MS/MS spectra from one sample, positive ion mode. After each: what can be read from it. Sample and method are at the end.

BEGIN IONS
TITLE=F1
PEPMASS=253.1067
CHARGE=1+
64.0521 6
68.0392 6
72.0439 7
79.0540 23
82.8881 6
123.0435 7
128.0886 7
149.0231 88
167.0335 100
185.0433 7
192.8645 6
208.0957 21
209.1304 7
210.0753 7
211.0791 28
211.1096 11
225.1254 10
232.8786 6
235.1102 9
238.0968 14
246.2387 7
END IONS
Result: Low-mass fragments fit 123.0435 C7H7O2+, 79.0540 C6H7+, 72.0439 C3H6NO+. Formula candidates: C13H17O5+ (36% of fragment height). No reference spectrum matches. It comes off at 836 s.

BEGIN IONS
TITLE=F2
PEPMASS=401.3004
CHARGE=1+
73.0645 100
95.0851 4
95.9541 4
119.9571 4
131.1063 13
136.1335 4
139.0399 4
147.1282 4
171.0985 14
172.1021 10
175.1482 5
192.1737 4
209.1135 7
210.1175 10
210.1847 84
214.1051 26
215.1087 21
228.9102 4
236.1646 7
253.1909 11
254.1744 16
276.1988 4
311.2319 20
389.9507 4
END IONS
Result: Low-mass fragments fit 131.1063 C7H15O2+, 73.0645 C4H9O+. Formula candidates: C21H41N2O5+ (59% of fragment height). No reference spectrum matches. It comes off at 825 s.

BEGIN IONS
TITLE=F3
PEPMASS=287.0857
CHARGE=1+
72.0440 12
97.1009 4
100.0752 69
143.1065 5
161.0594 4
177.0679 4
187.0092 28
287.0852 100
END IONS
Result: Low-mass fragments fit 100.0752 C5H10NO+, 72.0440 C3H6NO+. No formula scored well. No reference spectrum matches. It comes off at 827 s.

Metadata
Acquired on: Q Exactive
Run type: blank
Title: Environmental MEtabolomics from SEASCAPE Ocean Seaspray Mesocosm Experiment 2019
